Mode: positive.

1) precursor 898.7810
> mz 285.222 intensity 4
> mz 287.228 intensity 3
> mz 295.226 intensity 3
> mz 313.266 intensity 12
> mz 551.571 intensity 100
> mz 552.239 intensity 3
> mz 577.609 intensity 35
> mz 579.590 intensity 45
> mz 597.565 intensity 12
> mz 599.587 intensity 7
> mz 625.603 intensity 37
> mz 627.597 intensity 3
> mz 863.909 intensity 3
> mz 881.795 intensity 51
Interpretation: Ion formula probably C57H104NO6+. Elutes at 70.7 min.

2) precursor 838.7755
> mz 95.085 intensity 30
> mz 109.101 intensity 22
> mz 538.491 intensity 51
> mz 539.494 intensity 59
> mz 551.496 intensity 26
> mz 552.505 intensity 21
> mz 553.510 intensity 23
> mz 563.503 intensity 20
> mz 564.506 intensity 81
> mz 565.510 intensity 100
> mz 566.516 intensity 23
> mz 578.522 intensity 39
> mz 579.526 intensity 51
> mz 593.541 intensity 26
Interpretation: Low-mass fragments fit 109.101 C8H13+, 95.085 C7H11+. Elutes at 70.8 min.

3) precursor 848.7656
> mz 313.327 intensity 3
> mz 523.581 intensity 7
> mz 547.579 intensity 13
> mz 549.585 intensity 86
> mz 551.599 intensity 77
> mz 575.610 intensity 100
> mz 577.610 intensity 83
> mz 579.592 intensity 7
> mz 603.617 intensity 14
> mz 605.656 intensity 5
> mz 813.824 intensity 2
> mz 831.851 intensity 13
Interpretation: Ion formula probably C53H102NO6+. This scan alone may not settle the call. Elutes at 70.8 min.

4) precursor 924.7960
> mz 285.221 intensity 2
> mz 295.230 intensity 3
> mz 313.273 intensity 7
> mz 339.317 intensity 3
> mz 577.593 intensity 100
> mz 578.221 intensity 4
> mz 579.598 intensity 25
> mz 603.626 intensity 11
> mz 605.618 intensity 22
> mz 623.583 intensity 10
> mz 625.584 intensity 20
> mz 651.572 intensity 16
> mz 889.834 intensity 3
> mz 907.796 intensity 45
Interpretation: Ion formula probably C59H106NO6+. Elutes at 70.8 min.
Peak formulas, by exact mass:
  m/z 313.273 C19H37O3+
  m/z 577.593 C39H77O2+
  m/z 651.572 C44H75O3+
  m/z 907.796 C59H105NO5+•

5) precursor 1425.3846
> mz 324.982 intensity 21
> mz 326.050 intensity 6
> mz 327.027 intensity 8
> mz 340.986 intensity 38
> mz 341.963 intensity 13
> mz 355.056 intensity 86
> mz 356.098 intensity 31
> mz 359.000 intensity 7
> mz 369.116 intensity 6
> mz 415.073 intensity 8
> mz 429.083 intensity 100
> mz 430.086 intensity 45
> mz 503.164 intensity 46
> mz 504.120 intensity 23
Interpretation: Likely siloxane background ion. This scan alone may not settle the call. Elutes at 70.8 min.

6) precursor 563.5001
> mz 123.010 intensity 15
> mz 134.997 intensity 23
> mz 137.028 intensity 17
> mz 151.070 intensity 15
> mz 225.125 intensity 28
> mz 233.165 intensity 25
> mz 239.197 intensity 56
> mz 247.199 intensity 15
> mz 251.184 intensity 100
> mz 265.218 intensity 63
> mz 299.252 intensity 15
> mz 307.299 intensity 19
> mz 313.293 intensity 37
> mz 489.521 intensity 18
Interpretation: Composition C36H67O4+; not identified further. This scan alone may not settle the call. Elutes at 70.9 min.

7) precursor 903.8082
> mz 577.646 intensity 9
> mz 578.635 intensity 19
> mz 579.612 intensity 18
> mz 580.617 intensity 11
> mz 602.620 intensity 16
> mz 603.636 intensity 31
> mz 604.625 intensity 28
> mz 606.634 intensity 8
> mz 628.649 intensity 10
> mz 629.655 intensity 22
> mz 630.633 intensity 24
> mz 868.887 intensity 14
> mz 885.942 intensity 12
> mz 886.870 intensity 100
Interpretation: Ion formula probably C56H107N2O6+. This ion alone may not settle the call. Elutes at 70.9 min.

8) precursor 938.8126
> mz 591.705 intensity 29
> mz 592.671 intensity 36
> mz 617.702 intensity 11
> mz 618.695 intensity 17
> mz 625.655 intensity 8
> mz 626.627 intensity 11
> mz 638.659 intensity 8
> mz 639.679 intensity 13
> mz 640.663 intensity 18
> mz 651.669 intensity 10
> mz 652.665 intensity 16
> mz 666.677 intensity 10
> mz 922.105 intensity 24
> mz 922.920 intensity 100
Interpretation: Ion formula probably C60H108NO6+. This scan alone may not settle the call. Elutes at 70.9 min.

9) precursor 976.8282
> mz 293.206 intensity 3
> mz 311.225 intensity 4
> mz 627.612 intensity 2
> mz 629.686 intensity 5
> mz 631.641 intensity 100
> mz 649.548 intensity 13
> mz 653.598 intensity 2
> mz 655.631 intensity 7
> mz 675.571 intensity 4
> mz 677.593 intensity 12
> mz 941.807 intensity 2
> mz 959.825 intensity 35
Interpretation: Ion formula probably C63H110NO6+. Elutes at 70.9 min.
Peak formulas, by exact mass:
  m/z 631.641 C43H83O2+
  m/z 675.571 C46H75O3+
  m/z 677.593 C42H79NO5+•

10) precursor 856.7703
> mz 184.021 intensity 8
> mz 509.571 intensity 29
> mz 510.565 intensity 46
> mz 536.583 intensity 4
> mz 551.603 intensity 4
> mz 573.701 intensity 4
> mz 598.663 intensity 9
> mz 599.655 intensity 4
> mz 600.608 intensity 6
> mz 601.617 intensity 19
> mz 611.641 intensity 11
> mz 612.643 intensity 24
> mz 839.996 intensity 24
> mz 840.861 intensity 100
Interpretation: Ion formula probably C55H102NO5+. This scan alone may not settle the call. Elutes at 71.0 min.

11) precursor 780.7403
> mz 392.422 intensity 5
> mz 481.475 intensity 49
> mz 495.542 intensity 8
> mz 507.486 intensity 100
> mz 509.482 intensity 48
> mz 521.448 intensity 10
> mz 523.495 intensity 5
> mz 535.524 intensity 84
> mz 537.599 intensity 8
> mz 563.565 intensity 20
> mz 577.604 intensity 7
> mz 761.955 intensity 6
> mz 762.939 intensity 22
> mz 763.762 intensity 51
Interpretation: Composition C49H98NO5+; not identified further. Elutes at 71.0 min.

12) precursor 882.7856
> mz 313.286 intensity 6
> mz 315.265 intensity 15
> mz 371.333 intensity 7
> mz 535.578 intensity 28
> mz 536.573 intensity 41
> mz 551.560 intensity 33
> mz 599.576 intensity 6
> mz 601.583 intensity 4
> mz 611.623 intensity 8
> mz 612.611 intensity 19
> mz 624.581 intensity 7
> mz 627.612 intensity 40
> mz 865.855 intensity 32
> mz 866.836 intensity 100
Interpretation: Ion formula probably C57H104NO5+. This scan alone may not settle the call. Elutes at 71.0 min.

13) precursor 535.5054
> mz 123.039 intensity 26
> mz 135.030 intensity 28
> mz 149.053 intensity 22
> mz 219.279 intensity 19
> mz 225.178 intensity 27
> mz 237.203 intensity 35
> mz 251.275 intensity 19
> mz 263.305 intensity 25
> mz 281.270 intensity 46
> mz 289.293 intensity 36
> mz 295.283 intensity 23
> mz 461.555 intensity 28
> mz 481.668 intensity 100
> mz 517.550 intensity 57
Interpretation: Low-mass fragments fit 135.030 C5H3N4O+. Elutes at 71.0 min.

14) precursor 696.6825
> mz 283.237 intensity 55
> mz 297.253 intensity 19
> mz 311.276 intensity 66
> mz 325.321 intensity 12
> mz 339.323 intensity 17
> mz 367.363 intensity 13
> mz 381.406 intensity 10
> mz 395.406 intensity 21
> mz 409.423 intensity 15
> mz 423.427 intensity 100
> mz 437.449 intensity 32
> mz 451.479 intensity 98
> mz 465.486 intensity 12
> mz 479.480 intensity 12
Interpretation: Ion formula probably C44H90NO4+. Elutes at 71.0 min.

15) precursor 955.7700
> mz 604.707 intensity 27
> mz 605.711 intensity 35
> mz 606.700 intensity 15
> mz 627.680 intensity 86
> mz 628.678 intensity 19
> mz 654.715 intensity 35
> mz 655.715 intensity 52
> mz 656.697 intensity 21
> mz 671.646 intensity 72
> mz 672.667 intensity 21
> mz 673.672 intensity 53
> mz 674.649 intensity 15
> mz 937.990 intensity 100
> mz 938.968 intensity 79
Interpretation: Ion formula probably C63H103O6+. This scan alone may not settle the call. Elutes at 71.0 min.

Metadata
Organism: Homo sapiens
MS platform: LTQ Orbitrap Velos
Material: Calu-3 2B4 cells
Treatment: mock infection
Time: 3 hours
Method: lipidomics, positive mode
Dataset: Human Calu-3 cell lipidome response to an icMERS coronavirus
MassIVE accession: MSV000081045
